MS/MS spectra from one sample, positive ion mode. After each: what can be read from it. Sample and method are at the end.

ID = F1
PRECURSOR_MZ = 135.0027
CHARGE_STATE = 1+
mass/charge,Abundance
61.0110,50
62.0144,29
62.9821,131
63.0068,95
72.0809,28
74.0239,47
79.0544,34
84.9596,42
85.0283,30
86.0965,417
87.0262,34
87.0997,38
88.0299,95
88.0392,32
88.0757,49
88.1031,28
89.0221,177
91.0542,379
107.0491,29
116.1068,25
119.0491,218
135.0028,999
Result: Unassigned. Observed at 20 s.

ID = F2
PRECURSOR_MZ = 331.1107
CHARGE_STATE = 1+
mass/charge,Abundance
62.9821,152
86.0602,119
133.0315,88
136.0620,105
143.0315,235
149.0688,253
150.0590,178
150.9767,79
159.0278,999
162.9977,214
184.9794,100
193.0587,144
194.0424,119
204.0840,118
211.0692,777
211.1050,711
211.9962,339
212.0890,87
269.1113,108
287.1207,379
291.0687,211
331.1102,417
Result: Ion C11H20N2NaO8+, likely [M+Na]+ of C11H20N2O8; structure open. Likely class: Carboxylic acids and derivatives. This scan alone may not settle the call. Estimated probability 0.91. Observed at 21 s.
Peak formulas, by exact mass: 86.0602 = C4H8NO+; 143.0315 = C4H8NaO4+; 149.0688 = C6H10N2NaO+; 159.0278 = C6H7O5+; 162.9977 = C3H3N2O6+; 193.0587 = C7H10N2NaO3+; 194.0424 = C7H9NNaO4+; 204.0840 = C6H15NNaO5+; 211.0692 = C7H12N2NaO4+; 211.1050 = C8H16N2NaO3+; 212.0890 = C8H15NNaO4+; 269.1113 = C10H18N2NaO5+ (loss of CH2O3); 287.1207 = C10H20N2NaO6+ (loss of CO2); 331.1102 = precursor
Chance of each structure for C11H20N2O8 [M+Na]+: NC(=O)CCC(NC(C=O)C(O)C(O)C(O)CO)C(=O)O (in silico) 0.13; NC(CCC(=O)NC(C=O)C(O)C(O)C(O)CO)C(=O)O 0.04; other 0.83

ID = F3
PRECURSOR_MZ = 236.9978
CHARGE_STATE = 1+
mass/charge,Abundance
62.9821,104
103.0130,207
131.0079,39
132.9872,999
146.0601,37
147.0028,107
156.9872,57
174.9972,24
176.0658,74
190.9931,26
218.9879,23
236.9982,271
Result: Candidate ion formulas, none certain: C7H10O5PS+ 0.14. Observed at 21 s.

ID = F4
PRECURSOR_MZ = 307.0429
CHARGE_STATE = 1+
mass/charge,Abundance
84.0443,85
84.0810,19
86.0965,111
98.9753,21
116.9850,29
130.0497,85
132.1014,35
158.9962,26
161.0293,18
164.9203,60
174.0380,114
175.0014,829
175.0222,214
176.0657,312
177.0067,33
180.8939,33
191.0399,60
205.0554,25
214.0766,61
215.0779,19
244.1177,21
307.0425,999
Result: Losses from the precursor: C5H8O4 to 175.0014. By mass alone: 130.0497 C5H8NO3+, 86.0965 C5H12N+, 84.0443 C4H6NO+. Observed at 23 s.

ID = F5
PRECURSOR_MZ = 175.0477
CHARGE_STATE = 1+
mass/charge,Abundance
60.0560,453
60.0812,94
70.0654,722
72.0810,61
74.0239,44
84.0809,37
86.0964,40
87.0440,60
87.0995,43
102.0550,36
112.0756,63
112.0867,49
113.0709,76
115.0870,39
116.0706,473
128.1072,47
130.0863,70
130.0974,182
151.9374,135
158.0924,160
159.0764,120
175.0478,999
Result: Tentative composition C7H8N2NaO2+. Another ion of the same compound would help confirm this. Observed at 24 s.

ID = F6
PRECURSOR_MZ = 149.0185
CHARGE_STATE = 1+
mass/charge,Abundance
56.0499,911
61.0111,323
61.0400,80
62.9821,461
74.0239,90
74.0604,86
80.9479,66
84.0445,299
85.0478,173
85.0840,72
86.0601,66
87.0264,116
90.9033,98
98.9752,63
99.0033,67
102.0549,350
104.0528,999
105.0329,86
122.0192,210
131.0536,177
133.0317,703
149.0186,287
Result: By mass alone: 74.0239 C2H4NO2+. Observed at 25 s.

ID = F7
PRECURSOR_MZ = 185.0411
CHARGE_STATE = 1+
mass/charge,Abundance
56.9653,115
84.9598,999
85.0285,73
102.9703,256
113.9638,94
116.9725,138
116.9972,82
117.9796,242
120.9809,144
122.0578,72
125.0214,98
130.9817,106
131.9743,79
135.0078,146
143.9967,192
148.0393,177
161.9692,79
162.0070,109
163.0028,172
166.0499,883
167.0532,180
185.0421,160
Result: Tentative composition C6H10NaO5+. This scan alone may not settle the call. Some main peaks are unassigned, so the spectrum may be mixed. Observed at 25 s.

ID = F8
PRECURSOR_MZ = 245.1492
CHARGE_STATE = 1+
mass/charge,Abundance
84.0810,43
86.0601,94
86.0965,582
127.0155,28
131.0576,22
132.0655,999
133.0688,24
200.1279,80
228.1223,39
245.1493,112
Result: Tentatively CC(C)CC(N)C(=O)N1CC(O)CC1C(=O)O or a related isomer (C11H20N2O4, [M+H]+). Likely class: Carboxylic acids and derivatives. Estimated probability 0.70. Observed at 25 s.
Peak formulas, by exact mass: 84.0810 = C5H10N+; 86.0601 = C4H8NO+; 86.0965 = C5H12N+; 132.0655 = C5H10NO3+; 200.1279 = C10H18NO3+ (loss of CH3NO); 245.1493 = precursor
Chance of each structure for C11H20N2O4 [M+H]+: CC(C)CC(N)C(=O)N1CC(O)CC1C(=O)O 0.70; isoleucyl-hydroxyproline, CCC(C)C(N)C(=O)N1CC(O)CC1C(=O)O 0.13; other 0.17
